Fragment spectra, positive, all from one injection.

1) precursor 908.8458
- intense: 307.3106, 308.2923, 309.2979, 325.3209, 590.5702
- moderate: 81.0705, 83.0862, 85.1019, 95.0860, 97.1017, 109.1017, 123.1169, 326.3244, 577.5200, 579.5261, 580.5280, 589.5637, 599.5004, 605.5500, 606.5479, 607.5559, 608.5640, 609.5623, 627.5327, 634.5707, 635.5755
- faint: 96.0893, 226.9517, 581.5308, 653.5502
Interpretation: Small ions: 123.1169 C9H15+, 109.1017 C8H13+, 97.1017 C7H13+, 95.0860 C7H11+, 85.1019 C6H13+, 83.0862 C6H11+, 81.0705 C6H9+. Eluted at 33.3 min.

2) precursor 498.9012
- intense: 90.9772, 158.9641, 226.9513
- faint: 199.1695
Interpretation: Reads as salt cluster ion (C7H3O10F6Na6+). Confidence 0.96. Eluted at 33.2 min.

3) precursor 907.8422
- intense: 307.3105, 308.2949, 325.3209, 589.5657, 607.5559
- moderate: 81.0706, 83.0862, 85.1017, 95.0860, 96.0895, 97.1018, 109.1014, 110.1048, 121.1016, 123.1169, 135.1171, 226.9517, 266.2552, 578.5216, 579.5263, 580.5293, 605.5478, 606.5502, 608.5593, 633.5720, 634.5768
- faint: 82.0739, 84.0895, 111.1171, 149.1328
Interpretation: Tentative composition C56H111N2O6+. Another ion of the same compound would help confirm this. Eluted at 33.3 min.

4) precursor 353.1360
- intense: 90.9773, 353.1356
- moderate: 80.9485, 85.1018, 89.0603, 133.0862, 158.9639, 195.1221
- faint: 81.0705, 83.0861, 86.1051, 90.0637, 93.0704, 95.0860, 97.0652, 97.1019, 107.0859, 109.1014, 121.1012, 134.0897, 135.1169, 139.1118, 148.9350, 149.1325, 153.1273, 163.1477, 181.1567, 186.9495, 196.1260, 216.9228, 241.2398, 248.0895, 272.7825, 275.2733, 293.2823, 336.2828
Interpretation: Small ions: 149.1325 C11H17+, 139.1118 C9H15O+, 135.1169 C10H15+, 133.0862 C6H13O3+, 121.1012 C9H13+, 109.1014 C8H13+, 107.0859 C8H11+, 97.1019 C7H13+, 95.0860 C7H11+, 89.0603 C4H9O2+, 85.1018 C6H13+, 83.0861 C6H11+, 81.0705 C6H9+. Possible markers: 133.0862 (polyethylene glycol unit), 89.0603 (polyethylene glycol unit). Eluted at 33.5 min.

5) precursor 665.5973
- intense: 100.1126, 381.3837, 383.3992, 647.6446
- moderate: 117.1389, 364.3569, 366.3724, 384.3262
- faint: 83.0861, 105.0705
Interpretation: Small ions: 117.1389 C6H17N2+, 100.1126 C6H14N+. Eluted at 33.3 min.

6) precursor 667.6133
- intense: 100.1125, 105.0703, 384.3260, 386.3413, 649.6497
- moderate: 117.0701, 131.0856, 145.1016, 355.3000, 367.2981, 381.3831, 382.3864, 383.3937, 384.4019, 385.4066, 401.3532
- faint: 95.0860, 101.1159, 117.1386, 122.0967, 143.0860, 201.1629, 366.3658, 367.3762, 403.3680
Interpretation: Small ions: 145.1016 C11H13+, 131.0856 C10H11+, 117.0701 C9H9+, 105.0703 C8H9+, 100.1125 C6H14N+. Eluted at 33.3 min.

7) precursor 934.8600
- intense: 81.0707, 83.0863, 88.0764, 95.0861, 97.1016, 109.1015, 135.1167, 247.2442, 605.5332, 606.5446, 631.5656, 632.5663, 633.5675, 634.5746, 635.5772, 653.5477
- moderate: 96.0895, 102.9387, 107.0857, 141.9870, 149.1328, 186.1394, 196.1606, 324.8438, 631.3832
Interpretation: Small ions: 149.1328 C11H17+, 109.1015 C8H13+, 107.0857 C8H11+, 97.1016 C7H13+, 95.0861 C7H11+, 88.0764 C4H10NO+, 83.0863 C6H11+, 81.0707 C6H9+. Eluted at 33.2 min.

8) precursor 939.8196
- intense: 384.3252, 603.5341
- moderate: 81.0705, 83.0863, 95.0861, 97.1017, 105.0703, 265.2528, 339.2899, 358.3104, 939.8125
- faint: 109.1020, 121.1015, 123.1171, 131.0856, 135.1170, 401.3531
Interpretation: Small ions: 105.0703 C8H9+, 97.1017 C7H13+, 95.0861 C7H11+, 83.0863 C6H11+, 81.0705 C6H9+. Eluted at 33.4 min.

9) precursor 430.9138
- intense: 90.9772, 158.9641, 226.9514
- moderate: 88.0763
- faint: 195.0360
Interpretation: Reads as salt cluster ion (C6H6O12Na7+). Confidence 0.84. Eluted at 33.2 min.

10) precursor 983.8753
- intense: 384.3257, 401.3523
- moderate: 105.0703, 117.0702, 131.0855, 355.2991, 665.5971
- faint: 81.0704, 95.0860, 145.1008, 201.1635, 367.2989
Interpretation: Small ions: 131.0855 C10H11+, 117.0702 C9H9+, 105.0703 C8H9+. Eluted at 33.4 min.

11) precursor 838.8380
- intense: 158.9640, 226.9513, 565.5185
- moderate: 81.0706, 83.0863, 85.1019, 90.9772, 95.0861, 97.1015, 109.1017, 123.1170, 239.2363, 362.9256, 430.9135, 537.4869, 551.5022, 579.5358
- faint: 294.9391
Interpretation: Reads as salt cluster ion (C12O12F18Na7+). Confidence 0.82. Eluted at 33.4 min.

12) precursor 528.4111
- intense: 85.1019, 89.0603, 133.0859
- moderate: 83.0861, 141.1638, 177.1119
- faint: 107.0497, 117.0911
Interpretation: [M+NH4]+ of C26H54O9; a weak lead is CCCCCCCCCCOCCOCCOCCOCCOCCOCCOCCOCCO or something close to it. Confidence 0.52. Eluted at 33.4 min.
Ranked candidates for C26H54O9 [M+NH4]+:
- CCCCCCCCCCOCCOCCOCCOCCOCCOCCOCCOCCO, p=0.47
- CC(C)CCCCCCCOCCOCCOCCOCCOCCOCCOCCOCCO, p=0.08
- CCCCCC(CCC)COCCOCCOCCOCCOCCOCCOCCOCCO, p=0.04
- none of these, p=0.41
Peak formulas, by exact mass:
- 83.0861: C6H11+
- 85.1019: C6H13+
- 89.0603: C4H9O2+
- 133.0859: C6H13O3+
- 141.1638: C10H21+
- 177.1119: C8H17O4+

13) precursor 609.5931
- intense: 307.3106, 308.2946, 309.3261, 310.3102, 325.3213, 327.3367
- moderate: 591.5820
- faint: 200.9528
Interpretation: The ion is C38H77N2O3+. Eluted at 33.4 min.

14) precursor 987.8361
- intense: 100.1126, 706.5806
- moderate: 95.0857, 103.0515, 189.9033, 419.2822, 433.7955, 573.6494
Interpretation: Small ions: 100.1126 C6H14N+, 95.0857 C7H11+. Eluted at 33.5 min.

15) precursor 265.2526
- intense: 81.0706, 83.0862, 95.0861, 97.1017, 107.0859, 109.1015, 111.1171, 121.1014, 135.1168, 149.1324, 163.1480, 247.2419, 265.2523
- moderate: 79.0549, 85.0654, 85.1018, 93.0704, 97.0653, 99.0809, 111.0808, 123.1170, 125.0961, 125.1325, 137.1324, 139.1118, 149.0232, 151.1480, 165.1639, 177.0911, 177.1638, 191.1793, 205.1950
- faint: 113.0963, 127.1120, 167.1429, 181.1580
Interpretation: The ion is C18H33O+. Class: Fatty Acyls. Confidence 1.00. Eluted at 33.4 min.
Peak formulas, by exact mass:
- 79.0549: C6H7+
- 81.0706: C6H9+
- 83.0862: C6H11+
- 85.0654: C5H9O+
- 85.1018: C6H13+
- 93.0704: C7H9+
- 95.0861: C7H11+
- 97.0653: C6H9O+
- 97.1017: C7H13+
- 99.0809: C6H11O+
- 107.0859: C8H11+
- 109.1015: C8H13+
- 111.0808: C7H11O+
- 111.1171: C8H15+
- 113.0963: C7H13O+
- 121.1014: C9H13+
- 123.1170: C9H15+
- 125.0961: C8H13O+
- 125.1325: C9H17+
- 127.1120: C8H15O+
- 135.1168: C10H15+
- 137.1324: C10H17+
- 139.1118: C9H15O+
- 149.1324: C11H17+
- 151.1480: C11H19+
- 163.1480: C12H19+
- 165.1639: C12H21+
- 167.1429: C11H19O+ (loss of C7H14)
- 177.1638: C13H21+ (loss of C5H12O)
- 191.1793: C14H23+ (loss of C4H10O)
- 205.1950: C15H25+ (loss of C3H8O)
- 265.2523: C18H33O+ precursor

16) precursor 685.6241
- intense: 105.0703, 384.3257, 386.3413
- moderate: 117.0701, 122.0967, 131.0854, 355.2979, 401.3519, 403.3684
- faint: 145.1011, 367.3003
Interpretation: Tentative composition C44H81N2O3+. Eluted at 33.3 min.

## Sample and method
Sample origin: Homo sapiens
Mass spectrometer: Exactive (Thermo Scientific)
Strain: HepG2
Extract: chloroform/methanol
Treatment: untreated control
Material: hepatoma cells
Study: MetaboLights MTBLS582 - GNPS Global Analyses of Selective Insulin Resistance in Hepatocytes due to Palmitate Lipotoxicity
